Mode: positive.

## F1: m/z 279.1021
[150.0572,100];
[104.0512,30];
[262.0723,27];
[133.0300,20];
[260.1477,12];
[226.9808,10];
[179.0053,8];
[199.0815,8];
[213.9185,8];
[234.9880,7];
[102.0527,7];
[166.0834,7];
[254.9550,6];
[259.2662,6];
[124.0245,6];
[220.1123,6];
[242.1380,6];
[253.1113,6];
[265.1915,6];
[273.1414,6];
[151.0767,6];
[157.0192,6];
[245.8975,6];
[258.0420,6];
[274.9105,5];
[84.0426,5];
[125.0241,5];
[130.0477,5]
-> [M+H]+ of C10H18N2O5S, probably gamma-Glutamylmethionine, CSCCC(NC(=O)CCC(N)C(=O)O)C(=O)O. Class: Carboxylic acids and derivatives. RT 36 s.
Candidates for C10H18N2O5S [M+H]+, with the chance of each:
  gamma-Glutamylmethionine, CSCCC(NC(=O)CCC(N)C(=O)O)C(=O)O 78%
  Glu-Met, CSCCC(NC(=O)C(N)CCC(=O)O)C(=O)O 3%
  other 19%
Peaks:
  84.0426: C4H6NO+
  104.0512: C4H10NS+
  124.0245: C2H6NO5+
  125.0241: C6H5O3+
  130.0477: C5H8NO3+ (*C(=O)CCC(N)C(=O)O)
  133.0300: C5H9O2S+ (*C(CCSC)C(=O)O)
  150.0572: C5H12NO2S+ (*NC(CCSC)C(=O)O)
  151.0767: C6H15O2S+
  262.0723: C10H16NO5S+ loss of NH3

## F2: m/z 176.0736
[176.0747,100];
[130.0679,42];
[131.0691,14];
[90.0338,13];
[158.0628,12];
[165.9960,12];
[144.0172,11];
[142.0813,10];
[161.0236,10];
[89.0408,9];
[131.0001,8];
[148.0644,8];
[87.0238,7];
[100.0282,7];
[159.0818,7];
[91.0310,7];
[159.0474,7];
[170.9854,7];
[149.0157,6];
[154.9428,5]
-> Tentative composition C7H14NO2S+. RT 59 s.

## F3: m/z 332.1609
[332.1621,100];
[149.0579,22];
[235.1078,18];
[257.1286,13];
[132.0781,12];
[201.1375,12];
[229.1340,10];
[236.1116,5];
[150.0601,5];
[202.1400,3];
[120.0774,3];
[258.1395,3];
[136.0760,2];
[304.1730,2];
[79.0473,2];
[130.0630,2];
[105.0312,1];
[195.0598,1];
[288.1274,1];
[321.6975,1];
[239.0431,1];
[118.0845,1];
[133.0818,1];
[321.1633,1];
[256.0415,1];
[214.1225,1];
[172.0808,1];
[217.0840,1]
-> Tentative composition C16H27ClNO4+. The call may need more than this one scan. RT 139 s.
Candidates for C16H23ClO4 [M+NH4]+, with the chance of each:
  O=C(OCCOCCOCCCCCCl)c1ccccc1 (in silico) 12%
  other 88%
Peaks:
  149.0579: C9H9O2+
  201.1375: C12H22Cl+
  214.1225: C14H16NO+
  229.1340: C13H22ClO+
  235.1078: C11H20ClO3+ loss of C5H7NO
  257.1286: C14H22ClO2+ loss of C2H5NO2
  332.1621: C16H27ClNO4+ (precursor)

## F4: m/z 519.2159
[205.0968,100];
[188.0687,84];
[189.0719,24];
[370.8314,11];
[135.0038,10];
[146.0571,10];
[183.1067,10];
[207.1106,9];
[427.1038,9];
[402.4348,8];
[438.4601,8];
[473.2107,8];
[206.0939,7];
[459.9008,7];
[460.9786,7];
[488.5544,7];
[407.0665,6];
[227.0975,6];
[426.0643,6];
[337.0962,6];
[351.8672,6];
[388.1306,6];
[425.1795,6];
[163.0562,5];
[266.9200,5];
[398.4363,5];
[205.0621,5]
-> Candidate ion formulas, none certain: C26H35N2O7S+, score 0.24. RT 80 s.

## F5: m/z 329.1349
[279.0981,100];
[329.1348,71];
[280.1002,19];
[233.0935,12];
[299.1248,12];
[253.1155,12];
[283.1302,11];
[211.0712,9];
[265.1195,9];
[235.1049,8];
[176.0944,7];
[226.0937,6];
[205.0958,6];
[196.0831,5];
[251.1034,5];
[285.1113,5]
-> Ion C14H21N2O7+, likely [M+H]+ of C14H20N2O7; structure open. Class: Carboxylic acids and derivatives. RT 135 s.
Candidates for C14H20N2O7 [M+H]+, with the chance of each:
  COC1=C(NC(C(=O)O)C(C)O)C=C(CO)CC1=NCC(=O)O (in silico) 17%
  CC=C(N=C1CC(O)(CO)CC(NCC(=O)O)=C1OC)C(=O)O 3%
  other 80%
Peaks:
  205.0958: C11H13N2O2+
  211.0712: C9H11N2O4+
  233.0935: C12H13N2O3+ loss of C2H8O4
  235.1049: C12H15N2O3+ loss of C2H6O4
  251.1034: C12H15N2O4+ loss of C2H6O3
  253.1155: C12H17N2O4+ loss of C2H4O3
  265.1195: C13H17N2O4+ loss of CH2O2 + H2O
  279.0981: C13H15N2O5+ loss of CH6O2
  283.1302: C13H19N2O5+ loss of CH2O2
  299.1248: C13H19N2O6+ loss of CH2O
  329.1348: C14H21N2O7+ (precursor)

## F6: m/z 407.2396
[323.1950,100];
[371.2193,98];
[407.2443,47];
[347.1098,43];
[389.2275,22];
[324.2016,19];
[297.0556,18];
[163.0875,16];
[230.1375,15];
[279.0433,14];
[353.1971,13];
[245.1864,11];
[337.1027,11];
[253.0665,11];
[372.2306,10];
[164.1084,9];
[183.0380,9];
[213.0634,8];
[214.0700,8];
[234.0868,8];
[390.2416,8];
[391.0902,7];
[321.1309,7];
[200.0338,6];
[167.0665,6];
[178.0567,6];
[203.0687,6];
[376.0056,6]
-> Precursor loses H2O to 389.2275, 2 H2O to 371.2193, C6H10O5 to 245.1864. RT 137 s.

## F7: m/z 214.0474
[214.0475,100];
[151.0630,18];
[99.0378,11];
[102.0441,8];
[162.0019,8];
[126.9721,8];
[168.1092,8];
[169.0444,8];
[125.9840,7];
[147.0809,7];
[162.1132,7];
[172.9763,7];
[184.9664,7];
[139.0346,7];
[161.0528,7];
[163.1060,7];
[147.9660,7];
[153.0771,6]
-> Ion formula C10H9NNaO3+; adduct and structure open. This ion alone may not settle the call. RT 143 s.

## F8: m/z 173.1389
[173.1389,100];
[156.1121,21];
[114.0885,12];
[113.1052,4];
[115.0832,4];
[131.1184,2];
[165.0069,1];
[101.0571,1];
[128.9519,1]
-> [M+H]+ of C7H16N4O, probably Acetylagmatine, CC(=O)NCCCCNC(=N)N. RT 20 s.
Candidates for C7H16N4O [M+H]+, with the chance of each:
  Acetylagmatine, CC(=O)NCCCCNC(=N)N 79%
  other 21%
Peaks:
  113.1052: C6H13N2+ loss of CH4N2O
  131.1184: C6H15N2O+ loss of CH2N2
  156.1121: C7H14N3O+ loss of NH3
  173.1389: C7H17N4O+ (precursor)

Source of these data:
Source: Homo sapiens
Instrument: maXis
Material: feces
Clinical group: healthy
Project: DrugMetabolism
Accession: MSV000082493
